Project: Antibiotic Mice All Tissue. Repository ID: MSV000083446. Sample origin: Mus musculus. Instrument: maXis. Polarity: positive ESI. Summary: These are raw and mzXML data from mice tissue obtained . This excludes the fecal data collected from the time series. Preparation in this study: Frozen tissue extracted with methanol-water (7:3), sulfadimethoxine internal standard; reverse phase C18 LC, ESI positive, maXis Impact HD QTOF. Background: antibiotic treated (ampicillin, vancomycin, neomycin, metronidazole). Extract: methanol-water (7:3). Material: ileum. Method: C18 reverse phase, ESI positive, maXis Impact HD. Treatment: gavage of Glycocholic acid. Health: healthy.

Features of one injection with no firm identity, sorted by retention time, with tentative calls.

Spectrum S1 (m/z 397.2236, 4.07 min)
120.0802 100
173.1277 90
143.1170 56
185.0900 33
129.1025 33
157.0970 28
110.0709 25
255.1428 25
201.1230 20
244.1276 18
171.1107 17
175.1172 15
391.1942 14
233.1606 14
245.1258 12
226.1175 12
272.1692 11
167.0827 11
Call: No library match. No formula scored well.

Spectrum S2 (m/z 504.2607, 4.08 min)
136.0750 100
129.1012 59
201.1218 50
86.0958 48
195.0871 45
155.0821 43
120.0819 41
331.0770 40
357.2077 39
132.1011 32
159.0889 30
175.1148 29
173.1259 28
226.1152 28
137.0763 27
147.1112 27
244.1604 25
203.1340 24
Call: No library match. No formula scored well. Small ions: 86.0958 C5H12N+. Commonly read as 86.0958 (leucine or isoleucine immonium), though other structures fit.

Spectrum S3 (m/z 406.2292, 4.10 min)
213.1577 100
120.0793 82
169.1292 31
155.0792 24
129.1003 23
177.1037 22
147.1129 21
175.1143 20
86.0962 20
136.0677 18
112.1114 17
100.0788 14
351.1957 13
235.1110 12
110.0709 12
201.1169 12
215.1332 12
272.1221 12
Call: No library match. No formula scored well. Small ions: 112.1114 C7H14N+, 86.0962 C5H12N+. Commonly read as 86.0962 (leucine or isoleucine immonium), though other structures fit.

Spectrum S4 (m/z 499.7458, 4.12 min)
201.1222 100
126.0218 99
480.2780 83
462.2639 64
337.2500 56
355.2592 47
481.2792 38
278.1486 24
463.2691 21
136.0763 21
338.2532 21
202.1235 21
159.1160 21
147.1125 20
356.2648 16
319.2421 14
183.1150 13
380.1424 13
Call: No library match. No formula scored well. Small ions: 136.0763 C8H10NO+. Commonly read as 136.0763 (tyrosine immonium), though other structures fit.

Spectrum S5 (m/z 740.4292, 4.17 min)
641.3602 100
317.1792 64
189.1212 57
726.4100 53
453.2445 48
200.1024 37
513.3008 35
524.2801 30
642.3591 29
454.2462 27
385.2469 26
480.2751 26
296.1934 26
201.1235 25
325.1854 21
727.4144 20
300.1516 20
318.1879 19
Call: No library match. No formula scored well.

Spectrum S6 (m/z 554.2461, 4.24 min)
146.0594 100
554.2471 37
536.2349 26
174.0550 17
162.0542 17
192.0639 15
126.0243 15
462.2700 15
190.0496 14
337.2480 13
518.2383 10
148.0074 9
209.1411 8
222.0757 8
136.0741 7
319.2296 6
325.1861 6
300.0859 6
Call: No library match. No formula scored well. Losses from the precursor: H2O to 536.2349.

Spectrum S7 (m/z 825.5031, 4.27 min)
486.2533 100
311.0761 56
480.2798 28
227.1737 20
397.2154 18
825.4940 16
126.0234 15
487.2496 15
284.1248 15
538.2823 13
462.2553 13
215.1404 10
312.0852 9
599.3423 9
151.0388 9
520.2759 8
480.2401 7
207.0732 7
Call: Ion formula probably C39H69N8O11+. This scan alone may not settle the call.

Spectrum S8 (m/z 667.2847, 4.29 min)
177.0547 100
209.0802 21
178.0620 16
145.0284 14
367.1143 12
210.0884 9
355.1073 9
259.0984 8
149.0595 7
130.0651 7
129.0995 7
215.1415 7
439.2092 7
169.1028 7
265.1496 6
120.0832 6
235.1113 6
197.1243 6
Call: Ion formula probably C35H43N2O11+. This scan alone may not settle the call.

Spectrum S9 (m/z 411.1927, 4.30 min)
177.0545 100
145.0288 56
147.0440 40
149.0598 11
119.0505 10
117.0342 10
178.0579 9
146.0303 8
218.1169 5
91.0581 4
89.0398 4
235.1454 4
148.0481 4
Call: Assigned ions: 177.0545 C10H9O3+, 147.0440 C9H7O2+, 145.0288 C9H5O2+. [M+H]+ of C23H26N2O5, probably COc1cc(C=CC(=O)NCCCCNC(=O)C=Cc2ccc(O)cc2)ccc1O.
Ranked candidates for C23H26N2O5 [M+H]+: COc1cc(C=CC(=O)NCCCCNC(=O)C=Cc2ccc(O)cc2)ccc1O, p=71% | Coumaroyl feruloylputrescine, COc1cc(C=CC(=O)N(CCCCN)C(=O)C=Cc2ccc(O)cc2)ccc1O, p=4% | other, p=25%

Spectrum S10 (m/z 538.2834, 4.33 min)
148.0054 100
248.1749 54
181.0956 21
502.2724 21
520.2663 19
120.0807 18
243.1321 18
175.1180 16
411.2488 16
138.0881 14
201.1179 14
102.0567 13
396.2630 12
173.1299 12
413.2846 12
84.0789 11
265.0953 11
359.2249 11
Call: Likely Taurocholic acid, CC(CCC(=O)NCCS(=O)(=O)O)C1CCC2C3C(O)CC4CC(O)CCC4(C)C3CC(O)C12C or a close isomer (C26H45NO7S, [M+Na]+). This scan alone may not settle the call.
Ranked candidates for C26H45NO7S [M+Na]+: Taurocholic acid, CC(CCC(=O)NCCS(=O)(=O)O)C1CCC2C3C(O)CC4CC(O)CCC4(C)C3CC(O)C12C, p=17% | taurohyocholic acid, CC(CCC(=O)NCCS(=O)(=O)O)C1CCC2C3C(O)C(O)C4CC(O)CCC4(C)C3CCC12C, p=11% | CC(CCC(=O)NCCS(=O)(=O)O)C1CCC2C3(O)CCC4CC(O)CCC4(C)C3CC(O)C12C, p=5% | other, p=67%

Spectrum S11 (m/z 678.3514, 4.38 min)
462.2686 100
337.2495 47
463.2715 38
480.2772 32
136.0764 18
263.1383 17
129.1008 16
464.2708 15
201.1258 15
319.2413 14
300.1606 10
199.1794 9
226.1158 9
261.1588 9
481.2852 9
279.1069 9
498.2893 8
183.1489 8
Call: [M+H]+ of C32H55NO12S; a weak lead is CC(CCC(=O)NCCS(=O)(=O)O)C1CCC2C3C(O)CC4CC(OC5OC(CO)C(O)C(O)C5O)CCC4(C)C3CC(O)C12C or something close to it.

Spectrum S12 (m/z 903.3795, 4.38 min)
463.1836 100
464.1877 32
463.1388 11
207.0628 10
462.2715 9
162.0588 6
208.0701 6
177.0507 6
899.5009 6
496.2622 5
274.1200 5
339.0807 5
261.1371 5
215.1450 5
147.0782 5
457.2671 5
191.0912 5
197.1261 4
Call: Ion formula probably C50H48N12NaO4+.

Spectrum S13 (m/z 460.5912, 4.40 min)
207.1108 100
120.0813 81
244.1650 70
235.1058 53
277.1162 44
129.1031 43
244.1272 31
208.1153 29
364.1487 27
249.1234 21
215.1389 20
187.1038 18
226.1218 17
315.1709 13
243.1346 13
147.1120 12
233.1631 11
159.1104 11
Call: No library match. No formula scored well. Small ions: 147.1120 C6H15N2O2+, 129.1031 C6H13N2O+.

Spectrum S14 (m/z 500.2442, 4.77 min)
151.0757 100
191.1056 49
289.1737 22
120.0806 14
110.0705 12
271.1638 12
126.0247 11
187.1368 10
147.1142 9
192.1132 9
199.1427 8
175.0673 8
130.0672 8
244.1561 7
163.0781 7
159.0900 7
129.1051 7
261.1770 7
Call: Ion formula probably C24H38NO10+. This scan alone may not settle the call.

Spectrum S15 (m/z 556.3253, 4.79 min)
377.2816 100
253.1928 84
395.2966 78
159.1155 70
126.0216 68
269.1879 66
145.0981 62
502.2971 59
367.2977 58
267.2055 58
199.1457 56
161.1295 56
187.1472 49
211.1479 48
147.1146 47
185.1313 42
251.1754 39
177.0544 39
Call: Assigned ions: 377.2816 C27H37O+, 253.1928 C19H25+. C29H50NO7S+; most likely C29H49NO7S as [M+H]+. No structure assigned. Likely class: Steroids and steroid derivatives.
Ranked candidates for C29H49NO7S [M+H]+: CC(=CCCC(C)C1CCC2C3C(O)C(O)C4CC(O)CCC4(C)C3CCC12C)C(=O)NCCS(=O)(=O)O (in silico), p=7% | CC(CCCC(C)C1CCC2C3C(=O)CC4CC(O)CCC4(C)C3CC(O)C12C)C(=O)NCCS(=O)(=O)O (in silico), p=3% | other, p=90%

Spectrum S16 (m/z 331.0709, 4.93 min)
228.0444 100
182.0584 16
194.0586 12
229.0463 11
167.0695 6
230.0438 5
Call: Ion formula probably C16H15N2O4S+.

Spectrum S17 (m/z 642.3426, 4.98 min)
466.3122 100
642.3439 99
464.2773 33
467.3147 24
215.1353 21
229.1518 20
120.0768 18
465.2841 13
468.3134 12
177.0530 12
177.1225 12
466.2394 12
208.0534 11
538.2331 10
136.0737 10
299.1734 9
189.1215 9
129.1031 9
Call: C32H52NO12+; most likely C32H51NO12 as [M+H]+. No structure assigned. This scan alone may not settle the call.
Ranked candidates for C32H51NO12 [M+H]+: C[N+](C)(C)CC(CC(=O)[O-])OC(=O)CCCCCCCCCCCCc1cc(O)cc(OC2OC(C(=O)O)C(O)C(O)C2O)c1 (in silico), p=12% | other, p=88%

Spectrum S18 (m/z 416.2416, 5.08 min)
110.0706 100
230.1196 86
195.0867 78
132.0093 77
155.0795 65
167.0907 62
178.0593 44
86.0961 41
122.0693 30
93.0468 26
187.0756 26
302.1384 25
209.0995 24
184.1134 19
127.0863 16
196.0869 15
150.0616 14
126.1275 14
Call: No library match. No formula scored well. Small ions: 126.1275 C8H16N+, 86.0961 C5H12N+. Commonly read as 86.0961 (leucine or isoleucine immonium), though other structures fit.

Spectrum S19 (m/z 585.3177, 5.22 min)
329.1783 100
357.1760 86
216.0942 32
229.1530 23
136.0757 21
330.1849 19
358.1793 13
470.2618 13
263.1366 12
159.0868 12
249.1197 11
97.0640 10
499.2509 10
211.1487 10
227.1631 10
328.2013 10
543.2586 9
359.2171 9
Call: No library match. No formula scored well.

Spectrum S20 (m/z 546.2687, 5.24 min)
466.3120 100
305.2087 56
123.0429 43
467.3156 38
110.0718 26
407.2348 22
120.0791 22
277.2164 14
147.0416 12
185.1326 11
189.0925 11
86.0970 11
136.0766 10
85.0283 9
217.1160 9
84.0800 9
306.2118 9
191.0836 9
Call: C26H44NO9S+; most likely C26H43NO9S as [M+H]+. No structure assigned. This scan alone may not settle the call.
Ranked candidates for C26H43NO9S [M+H]+: C[N+](C)(C)CC(CC(=O)[O-])OC(=O)CCCCCCCCCCCCc1cc(O)cc(OS(=O)(=O)O)c1 (in silico), p=18% | other, p=82%

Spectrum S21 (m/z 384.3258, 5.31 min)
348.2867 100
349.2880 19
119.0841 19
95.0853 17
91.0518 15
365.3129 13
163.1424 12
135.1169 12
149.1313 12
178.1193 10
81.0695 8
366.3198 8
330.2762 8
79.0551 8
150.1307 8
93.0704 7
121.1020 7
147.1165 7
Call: Peaks explained: 149.1313 C11H17+, 135.1169 C10H15+, 119.0841 C9H11+, 95.0853 C7H11+. Ion formula probably C26H42NO+. Much of the strong signal is not assigned to this ion.

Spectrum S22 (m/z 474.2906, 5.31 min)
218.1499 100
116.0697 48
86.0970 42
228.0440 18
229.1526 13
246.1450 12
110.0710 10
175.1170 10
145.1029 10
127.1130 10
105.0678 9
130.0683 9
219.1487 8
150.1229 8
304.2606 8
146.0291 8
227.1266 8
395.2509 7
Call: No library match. No formula scored well. Small ions: 150.1229 C5H16N3O2+, 116.0697 C5H10NO2+, 86.0970 C5H12N+. Commonly read as 86.0970 (leucine or isoleucine immonium), though other structures fit.

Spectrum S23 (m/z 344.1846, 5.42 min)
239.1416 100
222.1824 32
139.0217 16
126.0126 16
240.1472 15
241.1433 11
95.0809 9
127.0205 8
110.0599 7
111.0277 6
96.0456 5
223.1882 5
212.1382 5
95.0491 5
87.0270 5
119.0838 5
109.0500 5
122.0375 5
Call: Ion formula probably C20H26NO4+. This scan alone may not settle the call.

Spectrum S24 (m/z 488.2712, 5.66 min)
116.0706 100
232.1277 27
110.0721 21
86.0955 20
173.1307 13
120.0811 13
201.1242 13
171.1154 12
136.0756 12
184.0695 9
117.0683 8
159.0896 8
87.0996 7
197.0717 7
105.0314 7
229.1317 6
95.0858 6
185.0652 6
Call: Ion formula probably C26H38N3O6+. This scan alone may not settle the call.

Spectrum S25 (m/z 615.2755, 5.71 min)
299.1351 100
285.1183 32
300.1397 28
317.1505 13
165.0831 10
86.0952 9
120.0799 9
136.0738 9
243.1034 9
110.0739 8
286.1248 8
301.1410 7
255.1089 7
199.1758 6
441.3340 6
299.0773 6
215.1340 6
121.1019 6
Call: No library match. No formula scored well. Small ions: 121.1019 C9H13+, 86.0952 C5H12N+.
